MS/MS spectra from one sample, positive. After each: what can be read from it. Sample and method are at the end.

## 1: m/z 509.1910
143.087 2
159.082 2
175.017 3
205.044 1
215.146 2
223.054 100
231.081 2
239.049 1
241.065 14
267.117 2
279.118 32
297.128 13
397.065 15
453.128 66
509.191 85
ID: Likely metal adduct ion. (p = 0.66). Observed at 2340 s.

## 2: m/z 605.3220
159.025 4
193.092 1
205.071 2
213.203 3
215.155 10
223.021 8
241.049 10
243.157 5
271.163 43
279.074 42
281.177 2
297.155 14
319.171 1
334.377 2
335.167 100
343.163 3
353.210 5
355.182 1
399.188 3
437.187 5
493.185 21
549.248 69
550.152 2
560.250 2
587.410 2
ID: [M+H]+ of C33H50O6P2, probably Bis (2,4-di-tert-butylphenyl) pentaerythritol diphosphite, CC(C)(C)c1ccc(OP2OCC3(CO2)COP(Oc2ccc(C(C)(C)C)cc2C(C)(C)C)OC3)c(C(C)(C)C)c1. Class: Benzene and substituted derivatives. A better scan would help confirm this. (p = 0.73). Observed at 2356 s.
Candidates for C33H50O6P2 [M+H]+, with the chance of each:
- Bis (2,4-di-tert-butylphenyl) pentaerythritol diphosphite, CC(C)(C)c1ccc(OP2OCC3(CO2)COP(Oc2ccc(C(C)(C)C)cc2C(C)(C)C)OC3)c(C(C)(C)C)c1 (0.73)
- something else (0.27)

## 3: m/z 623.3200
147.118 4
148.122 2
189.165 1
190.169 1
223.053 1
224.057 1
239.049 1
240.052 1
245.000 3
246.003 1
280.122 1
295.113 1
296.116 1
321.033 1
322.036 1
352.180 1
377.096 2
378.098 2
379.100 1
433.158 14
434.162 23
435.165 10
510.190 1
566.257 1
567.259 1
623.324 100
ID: Tentative composition C33H51O7P2+. What was isolated is the M+2 isotope of that ion. (p = 0.53). Observed at 2361 s.

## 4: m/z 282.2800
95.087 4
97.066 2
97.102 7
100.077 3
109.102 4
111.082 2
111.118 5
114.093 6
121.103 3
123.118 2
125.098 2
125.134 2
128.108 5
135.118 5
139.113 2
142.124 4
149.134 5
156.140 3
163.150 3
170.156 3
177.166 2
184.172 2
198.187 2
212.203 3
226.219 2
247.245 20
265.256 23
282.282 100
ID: Fragments: 265.256 C18H33O+, 247.245 C18H31+, 97.102 C7H13+. Tentatively the lipid FA 18:1 amide (C18H35NO, [M+H]+). (p = 0.58). Observed at 2366 s.

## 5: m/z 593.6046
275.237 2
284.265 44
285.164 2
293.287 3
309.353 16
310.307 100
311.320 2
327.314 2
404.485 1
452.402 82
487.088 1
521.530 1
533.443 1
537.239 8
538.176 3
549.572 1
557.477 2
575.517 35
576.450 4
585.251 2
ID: Tentative composition C38H77N2O2+. A better scan would help confirm this. Much of the strong signal is not assigned to this ion. Observed at 2384 s.

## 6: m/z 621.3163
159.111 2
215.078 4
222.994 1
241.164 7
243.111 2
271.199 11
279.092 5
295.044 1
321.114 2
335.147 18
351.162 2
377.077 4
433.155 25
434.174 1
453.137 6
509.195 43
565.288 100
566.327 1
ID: Ion C33H51O7P2+, likely [M+H]+ of C33H50O7P2; structure open. Class: Benzene and substituted derivatives. A better scan would help confirm this. (p = 0.89). Observed at 2400 s.
Candidates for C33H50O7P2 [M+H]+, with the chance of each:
- CC(C)(C)c1ccc(OP2OCC3(CO2)COP(=O)(Oc2ccc(C(C)(C)C)cc2C(C)(C)C)OC3)c(C(C)(C)C)c1 (0.29)
- CC(C)(C)c1ccc(OP2(=O)OCC3(CO2)COP(=O)(c2ccc(C(C)(C)C)cc2C(C)(C)C)OC3)c(C(C)(C)C)c1 (in silico) (0.03)
- something else (0.68)

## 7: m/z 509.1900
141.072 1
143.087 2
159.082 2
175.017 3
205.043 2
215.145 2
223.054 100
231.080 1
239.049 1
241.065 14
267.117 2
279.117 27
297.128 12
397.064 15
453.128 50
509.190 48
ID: Likely metal adduct ion. (p = 0.66). Observed at 2412 s.

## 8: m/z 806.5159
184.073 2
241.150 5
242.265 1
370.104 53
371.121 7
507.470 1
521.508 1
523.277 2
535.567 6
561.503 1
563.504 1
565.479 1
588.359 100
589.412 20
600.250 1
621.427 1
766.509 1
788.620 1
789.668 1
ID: Ion C48H69N3NaO6+, likely [M+Na]+ of C48H69N3O6; structure open. Class: Benzene and substituted derivatives. A better scan would help confirm this. (p = 0.75). Observed at 2415 s.
Candidates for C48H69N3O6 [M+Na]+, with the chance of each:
- Irganox 3114, CC(C)(C)c1cc(Cn2c(=O)n(Cc3cc(C(C)(C)C)c(O)c(C(C)(C)C)c3)c(=O)n(Cc3cc(C(C)(C)C)c(O)c(C(C)(C)C)c3)c2=O)cc(C(C)(C)C)c1O (0.30)
- something else (0.70)

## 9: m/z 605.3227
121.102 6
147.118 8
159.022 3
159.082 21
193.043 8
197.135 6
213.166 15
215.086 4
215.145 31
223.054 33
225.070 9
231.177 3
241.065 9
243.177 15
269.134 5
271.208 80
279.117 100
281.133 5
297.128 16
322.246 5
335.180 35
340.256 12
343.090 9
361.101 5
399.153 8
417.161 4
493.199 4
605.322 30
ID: Main product ions: 343.090 C15H21O5P2+, 271.208 C19H27O+, 243.177 C17H23O+, 215.145 C15H19O+, 213.166 C16H21+, 159.082 C11H11O+. [M+H]+ of C33H50O6P2; probably Bis (2,4-di-tert-butylphenyl) pentaerythritol diphosphite, CC(C)(C)c1ccc(OP2OCC3(CO2)COP(Oc2ccc(C(C)(C)C)cc2C(C)(C)C)OC3)c(C(C)(C)C)c1 or a near isomer. Class: Benzene and substituted derivatives. (p = 0.90). Observed at 2426 s.
Candidates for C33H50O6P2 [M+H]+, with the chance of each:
- Bis (2,4-di-tert-butylphenyl) pentaerythritol diphosphite, CC(C)(C)c1ccc(OP2OCC3(CO2)COP(Oc2ccc(C(C)(C)C)cc2C(C)(C)C)OC3)c(C(C)(C)C)c1 (0.41)
- something else (0.59)

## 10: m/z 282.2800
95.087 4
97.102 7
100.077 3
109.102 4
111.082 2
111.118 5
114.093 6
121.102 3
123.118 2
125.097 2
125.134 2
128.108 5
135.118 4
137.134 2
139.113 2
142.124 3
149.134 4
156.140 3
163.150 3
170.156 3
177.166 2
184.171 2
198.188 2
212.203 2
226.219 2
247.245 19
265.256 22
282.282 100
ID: Assigned ions: 265.256 C18H33O+, 247.245 C18H31+, 114.093 C6H12NO+, 97.102 C7H13+. Tentatively the lipid FA 18:1 amide (C18H35NO, [M+H]+). (p = 0.58). Observed at 2429 s.

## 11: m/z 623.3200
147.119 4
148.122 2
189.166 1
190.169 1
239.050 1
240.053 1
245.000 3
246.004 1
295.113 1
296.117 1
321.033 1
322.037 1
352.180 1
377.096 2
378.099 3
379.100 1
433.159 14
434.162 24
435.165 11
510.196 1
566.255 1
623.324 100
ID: Tentative composition C33H51O7P2+. What was isolated is the M+2 isotope of that ion. (p = 0.56). Observed at 2432 s.

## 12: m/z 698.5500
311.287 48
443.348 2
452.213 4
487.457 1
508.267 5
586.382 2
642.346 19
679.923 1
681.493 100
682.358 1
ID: Likely inorganic or metal-containing ion. A better scan would help confirm this. (p = 0.70). Observed at 2441 s.

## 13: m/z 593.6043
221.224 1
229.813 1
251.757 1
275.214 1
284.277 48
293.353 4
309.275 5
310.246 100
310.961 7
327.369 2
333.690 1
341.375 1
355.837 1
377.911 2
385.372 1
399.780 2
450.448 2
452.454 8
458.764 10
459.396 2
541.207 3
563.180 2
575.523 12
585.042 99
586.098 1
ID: Tentative composition C38H77N2O2+. A better scan would help confirm this. Much of the strong signal is not assigned to this ion. Observed at 2452 s.

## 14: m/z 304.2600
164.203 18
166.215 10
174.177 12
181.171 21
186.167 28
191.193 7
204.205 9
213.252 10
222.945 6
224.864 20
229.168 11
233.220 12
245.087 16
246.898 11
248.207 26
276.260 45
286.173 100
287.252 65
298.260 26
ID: Tentative composition C18H35NNaO+. Another ion of the same compound would help confirm this. Observed at 2459 s.

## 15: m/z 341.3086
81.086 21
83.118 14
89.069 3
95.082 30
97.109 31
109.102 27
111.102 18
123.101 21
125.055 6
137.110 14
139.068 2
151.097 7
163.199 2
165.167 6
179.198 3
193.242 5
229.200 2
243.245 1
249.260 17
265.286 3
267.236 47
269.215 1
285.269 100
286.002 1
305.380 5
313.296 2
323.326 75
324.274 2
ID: Composition C21H41O3+; not identified further. A better scan would help confirm this. Much of the strong signal is not assigned to this ion. Observed at 2475 s.

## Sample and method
Species: Mus musculus
Acquired on: LTQ Orbitrap Velos
Preparation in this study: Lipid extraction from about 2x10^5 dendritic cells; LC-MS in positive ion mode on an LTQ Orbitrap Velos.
Sample metadata: time: 0 h; material: dendritic cells; treatment: untreated; method: lipidomics, positive mode, LTQ Orbitrap Velos
Dataset: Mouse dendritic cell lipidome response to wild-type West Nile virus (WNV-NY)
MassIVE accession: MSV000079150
